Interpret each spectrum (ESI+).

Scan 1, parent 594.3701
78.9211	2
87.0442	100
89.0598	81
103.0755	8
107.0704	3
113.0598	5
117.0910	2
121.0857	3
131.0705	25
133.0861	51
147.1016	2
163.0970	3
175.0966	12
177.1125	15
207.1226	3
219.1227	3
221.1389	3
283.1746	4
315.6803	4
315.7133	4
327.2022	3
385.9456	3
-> Likely formula C25H52O14 ([M+NH4]+, ion C25H56NO14+). Confidence 0.80. Retention time: 4.4 min.
Peaks:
87.0442 = C4H7O2+
89.0598 = C4H9O2+
103.0755 = C5H11O2+
113.0598 = C6H9O2+
131.0705 = C6H11O3+
133.0861 = C6H13O3+
175.0966 = C8H15O4+
177.1125 = C8H17O4+
283.1746 = C12H27O7+

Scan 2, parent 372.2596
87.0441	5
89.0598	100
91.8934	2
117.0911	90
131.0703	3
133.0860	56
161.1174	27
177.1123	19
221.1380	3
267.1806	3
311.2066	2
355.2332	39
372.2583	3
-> [M+NH4]+ of C16H34O8, probably CCOCCOCCOCCOCCOCCOCCOCCO. Class: Organooxygen compounds. Confidence 0.71. Retention time: 4.4 min.
Possible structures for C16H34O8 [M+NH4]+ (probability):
CCOCCOCCOCCOCCOCCOCCOCCO 71%
something else 29%
Peaks:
87.0441 = C4H7O2+
89.0598 = C4H9O2+
117.0911 = C6H13O2+
133.0860 = C6H13O3+
161.1174 = C8H17O3+
177.1123 = C8H17O4+ (loss of C8H21NO4)
355.2332 = C16H35O8+ (loss of NH3)
372.2583 = C16H38NO8+ precursor

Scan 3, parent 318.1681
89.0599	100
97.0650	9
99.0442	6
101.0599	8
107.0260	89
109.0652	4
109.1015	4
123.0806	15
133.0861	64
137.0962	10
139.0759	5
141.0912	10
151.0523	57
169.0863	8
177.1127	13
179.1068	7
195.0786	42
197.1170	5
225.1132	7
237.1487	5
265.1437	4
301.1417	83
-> Tentatively OCCOCCOCCOCCOCCOCCCl (C12H25ClO6, [M+NH4]+). Class: Organooxygen compounds. Confidence 0.53. Retention time: 4.4 min.
Possible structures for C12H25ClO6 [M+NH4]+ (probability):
OCCOCCOCCOCCOCCOCCCl 53%
something else 47%
Peaks:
89.0599 = C4H9O2+
97.0650 = C6H9O+
99.0442 = C5H7O2+
101.0599 = C5H9O2+
107.0260 = C4H8ClO+
109.0652 = C7H9O+
109.1015 = C8H13+
133.0861 = C6H13O3+ (loss of C6H16ClNO3)
137.0962 = C9H13O+ (loss of C3H16ClNO5)
139.0759 = C8H11O2+ (loss of C4H18ClNO4)
141.0912 = C8H13O2+ (loss of C4H16ClNO4)
151.0523 = C6H12ClO2+ (loss of C6H17NO4)
169.0863 = C9H13O3+ (loss of C3H16ClNO3)
301.1417 = C12H26ClO6+ (loss of NH3)

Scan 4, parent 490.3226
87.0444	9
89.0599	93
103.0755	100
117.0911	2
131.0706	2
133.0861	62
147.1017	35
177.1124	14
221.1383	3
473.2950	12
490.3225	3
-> [M+NH4]+ of C21H44O11, probably COCCOCCOCCOCCOCCOCCOCCOCCOCCOCCO. Class: Organooxygen compounds. Confidence 0.75. Retention time: 4.4 min.
Possible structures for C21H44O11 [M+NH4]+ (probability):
COCCOCCOCCOCCOCCOCCOCCOCCOCCOCCO 75%
something else 25%
Peaks:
87.0444 = C4H7O2+
89.0599 = C4H9O2+
103.0755 = C5H11O2+
133.0861 = C6H13O3+
147.1017 = C7H15O3+
177.1124 = C8H17O4+
473.2950 = C21H45O11+ (loss of NH3)
490.3225 = C21H48NO11+ precursor

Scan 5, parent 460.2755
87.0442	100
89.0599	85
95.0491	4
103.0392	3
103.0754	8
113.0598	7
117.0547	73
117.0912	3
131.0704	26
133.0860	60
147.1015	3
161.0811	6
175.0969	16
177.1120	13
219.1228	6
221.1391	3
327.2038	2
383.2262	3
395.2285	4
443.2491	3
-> Likely formula C19H38O11 ([M+NH4]+, ion C19H42NO11+). Confidence 0.74. Retention time: 4.5 min.
Possible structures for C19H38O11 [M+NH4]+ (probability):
O=C(O)CCOCCOCCOCCOCCOCCOCCOCCOCCO 33%
COC(=O)COCCOCCOCCOCCOCCOCCOCCOCCO 8%
something else 59%
Peaks:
87.0442 = C4H7O2+
89.0599 = C4H9O2+
103.0754 = C5H11O2+
113.0598 = C6H9O2+
117.0547 = C5H9O3+
131.0704 = C6H11O3+
133.0860 = C6H13O3+
161.0811 = C7H13O4+
175.0969 = C8H15O4+
177.1120 = C8H17O4+
219.1228 = C10H19O5+
395.2285 = C18H35O9+ (loss of CH7NO2)

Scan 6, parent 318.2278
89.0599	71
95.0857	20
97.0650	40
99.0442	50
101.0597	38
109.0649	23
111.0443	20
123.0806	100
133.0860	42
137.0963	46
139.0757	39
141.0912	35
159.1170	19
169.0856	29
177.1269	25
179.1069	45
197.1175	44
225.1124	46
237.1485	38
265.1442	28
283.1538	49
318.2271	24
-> Tentative composition C16H32NO5+. The call may need more than this one scan. Confidence 0.70. Retention time: 4.5 min.
Peaks:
89.0599 = C4H9O2+
95.0857 = C7H11+
97.0650 = C6H9O+
99.0442 = C5H7O2+
101.0597 = C5H9O2+
109.0649 = C7H9O+
111.0443 = C6H7O2+
133.0860 = C6H13O3+ (loss of C10H19NO2)
137.0963 = C9H13O+ (loss of C7H19NO4)
139.0757 = C8H11O2+ (loss of C8H21NO3)
141.0912 = C8H13O2+ (loss of C8H19NO3)
159.1170 = C12H15+ (loss of C4H17NO5)
169.0856 = C9H13O3+ (loss of C7H19NO2)
237.1485 = C14H21O3+ (loss of C2H11NO2)
318.2271 = C16H32NO5+ precursor

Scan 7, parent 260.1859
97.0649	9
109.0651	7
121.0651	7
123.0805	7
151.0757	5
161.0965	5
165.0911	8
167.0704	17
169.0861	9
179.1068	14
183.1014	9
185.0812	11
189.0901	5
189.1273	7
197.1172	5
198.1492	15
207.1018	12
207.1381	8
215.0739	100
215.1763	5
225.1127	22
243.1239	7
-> Tentative composition C13H26NO4+. Much of the strong signal is not assigned to this ion. Retention time: 4.5 min.

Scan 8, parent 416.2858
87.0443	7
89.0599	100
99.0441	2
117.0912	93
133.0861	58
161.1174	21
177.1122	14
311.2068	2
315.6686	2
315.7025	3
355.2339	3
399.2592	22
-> [M+NH4]+ of C18H38O9, probably 3,6,9,12,15,18,21,24-octaoxahexacosan-1-ol, CCOCCOCCOCCOCCOCCOCCOCCOCCO. Class: Organooxygen compounds. Confidence 0.72. Retention time: 4.6 min.
Possible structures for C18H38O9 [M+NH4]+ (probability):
3,6,9,12,15,18,21,24-octaoxahexacosan-1-ol, CCOCCOCCOCCOCCOCCOCCOCCOCCO 72%
something else 28%
Peaks:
87.0443 = C4H7O2+
89.0599 = C4H9O2+
117.0912 = C6H13O2+
133.0861 = C6H13O3+
161.1174 = C8H17O3+
177.1122 = C8H17O4+
399.2592 = C18H39O9+ (loss of NH3)

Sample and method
Source given for the study: Ocean Environmental Samples
MS platform: Q Exactive
This injection: method: Q Exactive LC-MS
Title: 220420 PlumesBlooms EnvMetabOrbi
Keywords: Ocean
Accession: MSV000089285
